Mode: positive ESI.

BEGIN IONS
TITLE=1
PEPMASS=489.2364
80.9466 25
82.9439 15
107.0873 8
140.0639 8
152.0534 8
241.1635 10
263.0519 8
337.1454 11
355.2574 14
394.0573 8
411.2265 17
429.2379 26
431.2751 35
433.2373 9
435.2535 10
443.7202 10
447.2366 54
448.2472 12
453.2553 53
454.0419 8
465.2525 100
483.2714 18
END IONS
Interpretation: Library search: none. No confident formula. Retention 5.0 min.

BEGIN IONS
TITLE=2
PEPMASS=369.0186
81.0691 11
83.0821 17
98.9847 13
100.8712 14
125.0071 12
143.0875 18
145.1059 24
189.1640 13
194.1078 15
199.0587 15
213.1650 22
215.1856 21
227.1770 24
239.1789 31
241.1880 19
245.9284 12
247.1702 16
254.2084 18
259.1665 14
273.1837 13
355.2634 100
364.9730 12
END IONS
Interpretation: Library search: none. No confident formula. Fragments with one fitting formula: 81.0691 C6H9+. Retention 5.0 min.

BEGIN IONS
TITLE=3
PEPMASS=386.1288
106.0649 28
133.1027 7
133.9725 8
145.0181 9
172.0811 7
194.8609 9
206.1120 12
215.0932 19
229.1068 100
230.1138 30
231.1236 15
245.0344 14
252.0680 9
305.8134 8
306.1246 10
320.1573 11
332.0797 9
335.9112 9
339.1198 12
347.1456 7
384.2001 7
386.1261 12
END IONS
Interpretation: Likely formula C18H19N5O3S ([M+H]+, ion C18H20N5O3S+). A better scan would help confirm this. Confidence 0.74. Retention 5.0 min.
Annotated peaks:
386.1261: C18H20N5O3S+ precursor
332.0797: C14H14N5O3S+ loss of C4H6
252.0680: C12H14NO3S+
231.1236: C12H15N4O+
229.1068: C12H13N4O+
106.0649: C7H8N+

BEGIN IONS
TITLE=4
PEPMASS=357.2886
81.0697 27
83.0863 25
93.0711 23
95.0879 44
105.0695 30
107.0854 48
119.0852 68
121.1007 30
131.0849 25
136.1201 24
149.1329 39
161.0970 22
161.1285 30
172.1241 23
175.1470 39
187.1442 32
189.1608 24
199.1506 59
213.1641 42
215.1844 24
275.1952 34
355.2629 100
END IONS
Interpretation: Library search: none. No confident formula. Fragments with one fitting formula: 149.1329 C11H17+, 131.0849 C10H11+, 121.1007 C9H13+, 119.0852 C9H11+, 107.0854 C8H11+, 105.0695 C8H9+, 81.0697 C6H9+. Retention 5.0 min.

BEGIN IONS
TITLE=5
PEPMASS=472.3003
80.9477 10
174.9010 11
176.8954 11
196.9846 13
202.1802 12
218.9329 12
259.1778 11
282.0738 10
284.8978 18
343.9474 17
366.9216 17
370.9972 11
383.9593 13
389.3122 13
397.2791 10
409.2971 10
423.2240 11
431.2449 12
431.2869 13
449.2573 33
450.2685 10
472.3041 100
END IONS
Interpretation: Tentative composition C26H43NNaO5+. A better scan would help confirm this. Some main peaks are unassigned, so the spectrum may be mixed. Retention 5.1 min.

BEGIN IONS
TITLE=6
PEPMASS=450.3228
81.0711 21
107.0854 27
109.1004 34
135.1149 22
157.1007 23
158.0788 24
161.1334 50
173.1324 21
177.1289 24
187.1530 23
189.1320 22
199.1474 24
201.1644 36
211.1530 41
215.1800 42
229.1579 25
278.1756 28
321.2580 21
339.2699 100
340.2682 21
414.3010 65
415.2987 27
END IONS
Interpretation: Composition C26H44NO5+; not identified further. Retention 5.1 min.

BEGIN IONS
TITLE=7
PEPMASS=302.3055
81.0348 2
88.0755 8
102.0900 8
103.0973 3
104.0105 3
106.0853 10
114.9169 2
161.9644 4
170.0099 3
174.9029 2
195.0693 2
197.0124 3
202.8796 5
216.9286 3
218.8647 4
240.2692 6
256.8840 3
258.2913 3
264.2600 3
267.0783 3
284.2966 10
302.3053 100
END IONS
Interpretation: Composition C18H40NO2+; not identified further. Retention 5.1 min.

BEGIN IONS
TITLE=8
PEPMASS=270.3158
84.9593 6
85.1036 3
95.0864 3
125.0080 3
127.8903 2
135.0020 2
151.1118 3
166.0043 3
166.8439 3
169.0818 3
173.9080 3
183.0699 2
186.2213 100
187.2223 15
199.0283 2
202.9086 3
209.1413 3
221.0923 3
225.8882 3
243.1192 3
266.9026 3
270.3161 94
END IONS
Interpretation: Composition C18H40N+; not identified further. A better scan would help confirm this. Confidence 0.97. Retention 5.2 min.
Annotated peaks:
270.3161: C18H40N+ precursor
186.2213: C12H28N+ loss of C6H12

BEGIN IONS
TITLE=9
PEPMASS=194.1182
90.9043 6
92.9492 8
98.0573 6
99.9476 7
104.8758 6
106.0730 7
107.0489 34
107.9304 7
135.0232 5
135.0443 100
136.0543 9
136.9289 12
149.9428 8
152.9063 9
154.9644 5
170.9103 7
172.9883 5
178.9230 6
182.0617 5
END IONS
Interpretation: Composition C11H16NO2+; not identified further. A better scan would help confirm this. Confidence 0.98. Retention 5.5 min.
Annotated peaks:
135.0443: C8H7O2+ loss of C3H9N
107.0489: C7H7O+ loss of C4H9NO

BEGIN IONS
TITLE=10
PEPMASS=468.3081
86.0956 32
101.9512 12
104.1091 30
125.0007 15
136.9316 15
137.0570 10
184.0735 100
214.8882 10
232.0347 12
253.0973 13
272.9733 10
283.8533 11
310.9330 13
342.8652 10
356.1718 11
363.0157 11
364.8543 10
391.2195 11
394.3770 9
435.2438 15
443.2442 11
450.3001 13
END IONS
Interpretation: Composition C22H47NO7P+; not identified further. Retention 5.5 min.

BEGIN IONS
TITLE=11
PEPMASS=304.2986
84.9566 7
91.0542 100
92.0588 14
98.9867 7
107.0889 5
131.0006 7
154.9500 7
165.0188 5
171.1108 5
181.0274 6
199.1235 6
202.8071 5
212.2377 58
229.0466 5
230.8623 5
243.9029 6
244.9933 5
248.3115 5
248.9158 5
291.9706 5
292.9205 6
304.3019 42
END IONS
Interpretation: Tentative composition C21H38N+. Confidence 0.89. Retention 5.6 min.
Annotated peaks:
304.3019: C21H38N+ precursor
212.2377: C14H30N+ loss of C7H8
91.0542: C7H7+

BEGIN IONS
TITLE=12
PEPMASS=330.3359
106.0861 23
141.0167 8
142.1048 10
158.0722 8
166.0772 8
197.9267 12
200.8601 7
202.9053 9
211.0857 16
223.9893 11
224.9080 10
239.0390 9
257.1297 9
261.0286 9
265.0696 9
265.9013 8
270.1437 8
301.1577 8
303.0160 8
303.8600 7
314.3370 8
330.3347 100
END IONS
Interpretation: Tentative composition C20H44NO2+. Retention 5.7 min.

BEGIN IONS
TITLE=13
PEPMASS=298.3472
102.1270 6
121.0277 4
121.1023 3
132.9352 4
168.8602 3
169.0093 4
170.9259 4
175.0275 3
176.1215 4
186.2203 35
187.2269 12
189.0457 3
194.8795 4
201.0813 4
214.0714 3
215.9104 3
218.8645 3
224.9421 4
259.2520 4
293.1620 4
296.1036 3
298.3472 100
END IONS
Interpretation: Composition C20H44N+; not identified further. Retention 5.8 min.

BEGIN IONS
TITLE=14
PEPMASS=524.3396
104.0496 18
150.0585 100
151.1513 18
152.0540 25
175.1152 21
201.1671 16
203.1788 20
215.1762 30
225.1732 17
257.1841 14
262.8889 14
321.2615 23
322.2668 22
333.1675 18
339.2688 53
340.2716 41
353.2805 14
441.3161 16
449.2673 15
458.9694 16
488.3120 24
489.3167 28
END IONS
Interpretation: Tentatively Met-CDCA, CSCCC(NC(=O)CCC(C)C1CCC2C3C(O)CC4CC(O)CCC4(C)C3CCC12C)C(=O)O or a related isomer (C29H49NO5S, [M+H]+). Retention 5.8 min.

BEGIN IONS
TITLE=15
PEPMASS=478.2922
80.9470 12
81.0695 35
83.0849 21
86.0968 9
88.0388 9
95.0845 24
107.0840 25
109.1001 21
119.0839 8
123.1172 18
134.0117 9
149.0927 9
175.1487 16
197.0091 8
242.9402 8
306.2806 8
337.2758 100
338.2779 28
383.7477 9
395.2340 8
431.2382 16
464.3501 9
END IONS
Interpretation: Tentative composition C23H45NO7P+. Retention 5.9 min.

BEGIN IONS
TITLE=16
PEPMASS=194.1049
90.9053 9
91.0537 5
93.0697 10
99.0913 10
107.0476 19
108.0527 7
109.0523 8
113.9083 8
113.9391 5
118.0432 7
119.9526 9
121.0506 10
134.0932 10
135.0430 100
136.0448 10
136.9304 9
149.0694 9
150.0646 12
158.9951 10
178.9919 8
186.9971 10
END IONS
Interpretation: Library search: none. No confident formula. Fragments with one fitting formula: 99.0913 C5H11N2+. Retention 5.9 min.

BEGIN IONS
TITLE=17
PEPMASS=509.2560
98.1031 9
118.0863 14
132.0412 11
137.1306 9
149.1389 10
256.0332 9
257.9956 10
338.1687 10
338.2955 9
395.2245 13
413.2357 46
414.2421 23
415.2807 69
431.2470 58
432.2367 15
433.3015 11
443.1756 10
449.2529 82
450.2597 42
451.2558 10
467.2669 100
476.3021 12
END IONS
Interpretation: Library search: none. No confident formula. Fragments with one fitting formula: 149.1389 C5H17N4O+, 118.0863 C5H12NO2+. Retention 6.0 min.

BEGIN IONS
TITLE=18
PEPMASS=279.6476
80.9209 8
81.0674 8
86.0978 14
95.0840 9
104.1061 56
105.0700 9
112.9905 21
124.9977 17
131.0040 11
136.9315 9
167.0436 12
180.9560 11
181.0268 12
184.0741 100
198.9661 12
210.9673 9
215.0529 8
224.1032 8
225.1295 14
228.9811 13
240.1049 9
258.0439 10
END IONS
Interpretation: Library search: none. No confident formula. Retention 6.0 min.

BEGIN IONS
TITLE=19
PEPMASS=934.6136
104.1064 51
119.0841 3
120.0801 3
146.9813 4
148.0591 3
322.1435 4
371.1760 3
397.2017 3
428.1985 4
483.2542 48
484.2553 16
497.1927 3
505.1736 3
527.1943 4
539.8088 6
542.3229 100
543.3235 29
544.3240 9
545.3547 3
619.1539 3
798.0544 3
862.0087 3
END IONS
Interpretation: Tentative composition C50H90NNaO11P+. This ion alone may not settle the call. Confidence 0.71. Retention 6.0 min.
Annotated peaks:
104.1064: C5H14NO+

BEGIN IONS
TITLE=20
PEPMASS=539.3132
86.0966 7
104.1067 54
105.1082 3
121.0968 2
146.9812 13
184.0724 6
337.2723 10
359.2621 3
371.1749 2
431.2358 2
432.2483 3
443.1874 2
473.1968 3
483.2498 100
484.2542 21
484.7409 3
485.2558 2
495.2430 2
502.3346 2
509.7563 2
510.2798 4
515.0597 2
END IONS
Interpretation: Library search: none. No confident formula. Losses from the precursor: C4H8 to 483.2498. Fragments with one fitting formula: 104.1067 C5H14NO+, 86.0966 C5H12N+. Commonly read as 104.1067 (choline), though other structures fit. Retention 6.0 min.

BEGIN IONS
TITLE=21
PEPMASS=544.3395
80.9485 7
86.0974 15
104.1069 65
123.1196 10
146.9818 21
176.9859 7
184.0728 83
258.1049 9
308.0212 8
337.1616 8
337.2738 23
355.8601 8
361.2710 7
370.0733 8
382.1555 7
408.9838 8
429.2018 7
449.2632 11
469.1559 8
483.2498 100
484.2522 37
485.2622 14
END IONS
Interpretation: Composition C28H51NO7P+; not identified further. Likely class: Glycerophospholipids. Confidence 0.98. Retention 6.1 min.
Annotated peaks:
485.2622: C25H42O7P+ loss of C3H9N
449.2632: C22H42O7P+ loss of C6H9N
429.2018: C21H34O7P+
361.2710: C23H37O3+
337.2738: C21H37O3+
184.0728: C5H15NO4P+
104.1069: C5H14NO+

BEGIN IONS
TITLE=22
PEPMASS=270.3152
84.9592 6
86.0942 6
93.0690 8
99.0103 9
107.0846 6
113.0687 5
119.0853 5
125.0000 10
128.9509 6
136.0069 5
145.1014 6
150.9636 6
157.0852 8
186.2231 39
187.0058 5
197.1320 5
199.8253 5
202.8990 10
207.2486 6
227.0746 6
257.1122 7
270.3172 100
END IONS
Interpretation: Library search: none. No confident formula. Retention 6.1 min.

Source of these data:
Species: Enterococcus faecium
MS platform: maXis
Material: bacterial culture
Medium: fecal culture medium with bile salts
Strain: Enterococcus faecium TX0133a04
Method: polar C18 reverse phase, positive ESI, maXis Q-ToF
Time: 72 h anaerobic incubation
Extract: methanol
Project: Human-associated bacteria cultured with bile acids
